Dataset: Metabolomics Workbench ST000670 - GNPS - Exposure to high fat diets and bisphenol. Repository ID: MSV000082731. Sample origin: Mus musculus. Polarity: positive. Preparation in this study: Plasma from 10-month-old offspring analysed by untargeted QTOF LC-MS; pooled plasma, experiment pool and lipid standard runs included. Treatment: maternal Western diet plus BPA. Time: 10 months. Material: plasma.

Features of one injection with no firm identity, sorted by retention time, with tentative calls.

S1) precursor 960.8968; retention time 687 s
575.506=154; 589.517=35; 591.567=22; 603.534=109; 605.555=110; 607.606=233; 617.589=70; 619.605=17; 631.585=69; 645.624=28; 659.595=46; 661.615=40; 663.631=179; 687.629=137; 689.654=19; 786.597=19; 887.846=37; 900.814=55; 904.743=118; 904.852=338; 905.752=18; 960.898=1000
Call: Ion formula C61H118NO6+; adduct and structure open. Likely class: Glycerolipids. (p = 0.96).
Assigned peaks: 575.506 C37H67O4+; 589.517 C38H69O4+; 603.534 C39H71O4+; 605.555 C39H73O4+; 607.606 C40H79O3+; 617.589 C41H77O3+; 619.605 C41H79O3+; 631.585 C38H79O6+; 659.595 C43H79O4+; 661.615 C43H81O4+; 663.631 C43H83O4+; 687.629 C45H83O4+; 887.846 C58H111O5+ loss of C3H7NO; 900.814 C58H108O6+•; 960.898 C61H118NO6+ (precursor)

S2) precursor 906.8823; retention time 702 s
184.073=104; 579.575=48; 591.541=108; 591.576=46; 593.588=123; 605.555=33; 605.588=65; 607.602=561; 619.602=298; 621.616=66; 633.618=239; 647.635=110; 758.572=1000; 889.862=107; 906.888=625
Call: Tentative composition C58H116NO5+. (p = 0.67).
Assigned peaks: 184.073 C9H12O4+•; 579.575 C38H75O3+; 591.576 C39H75O3+; 593.588 C39H77O3+; 605.588 C40H77O3+; 607.602 C40H79O3+; 619.602 C41H79O3+; 621.616 C41H81O3+; 633.618 C42H81O3+; 647.635 C43H83O3+; 889.862 C58H113O5+ loss of NH3; 906.888 C58H116NO5+ (precursor)

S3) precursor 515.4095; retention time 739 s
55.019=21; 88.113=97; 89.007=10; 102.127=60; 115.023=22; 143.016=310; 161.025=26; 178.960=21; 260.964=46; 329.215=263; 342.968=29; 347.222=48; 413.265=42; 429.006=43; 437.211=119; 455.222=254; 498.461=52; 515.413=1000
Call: Low-mass fragments fit 102.127 C6H16N+, 88.113 C5H14N+.

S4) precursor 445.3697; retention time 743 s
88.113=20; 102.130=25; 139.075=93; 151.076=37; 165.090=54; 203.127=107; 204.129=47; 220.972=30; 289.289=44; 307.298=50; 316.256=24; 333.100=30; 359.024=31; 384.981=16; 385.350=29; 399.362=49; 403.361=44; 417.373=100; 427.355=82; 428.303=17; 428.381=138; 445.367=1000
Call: Tentative composition C29H49O3+. The call may need more than this one scan.

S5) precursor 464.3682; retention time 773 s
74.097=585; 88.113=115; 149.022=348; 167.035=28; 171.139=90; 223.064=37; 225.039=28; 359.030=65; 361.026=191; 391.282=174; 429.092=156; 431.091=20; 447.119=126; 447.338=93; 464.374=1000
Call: Low-mass fragments fit 171.139 C10H19O2+, 88.113 C5H14N+, 74.097 C4H12N+.

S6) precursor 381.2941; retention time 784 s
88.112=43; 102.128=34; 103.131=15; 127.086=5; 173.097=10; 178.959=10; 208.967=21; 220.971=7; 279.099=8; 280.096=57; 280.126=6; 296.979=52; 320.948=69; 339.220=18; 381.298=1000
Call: Low-mass fragments fit 102.128 C6H16N+, 88.112 C5H14N+.

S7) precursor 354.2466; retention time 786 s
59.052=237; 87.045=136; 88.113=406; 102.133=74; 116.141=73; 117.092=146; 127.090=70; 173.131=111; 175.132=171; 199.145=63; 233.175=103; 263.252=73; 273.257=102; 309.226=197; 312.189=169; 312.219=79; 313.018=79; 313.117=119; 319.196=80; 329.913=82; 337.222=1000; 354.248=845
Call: Losses from the precursor: NH3 to 337.222, CH3NO to 309.226. Low-mass fragments fit 117.092 C6H13O2+, 88.113 C5H14N+, 87.045 C4H7O2+. Formula candidates: C20H36NO2S+ (45% of fragment height); C16H36NO7+ (47% of fragment height).

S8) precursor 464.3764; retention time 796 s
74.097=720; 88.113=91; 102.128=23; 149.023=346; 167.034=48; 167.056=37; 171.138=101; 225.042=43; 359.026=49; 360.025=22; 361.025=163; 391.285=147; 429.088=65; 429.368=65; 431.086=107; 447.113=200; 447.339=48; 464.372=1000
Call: Tentative composition C28H50NO4+. (p = 0.87).
Assigned peaks: 74.097 C4H12N+; 88.113 C5H14N+; 149.023 C8H5O3+; 167.034 C8H7O4+; 171.138 C10H19O2+; 391.285 C24H39O4+ loss of C4H11N; 464.372 C28H50NO4+ (precursor)
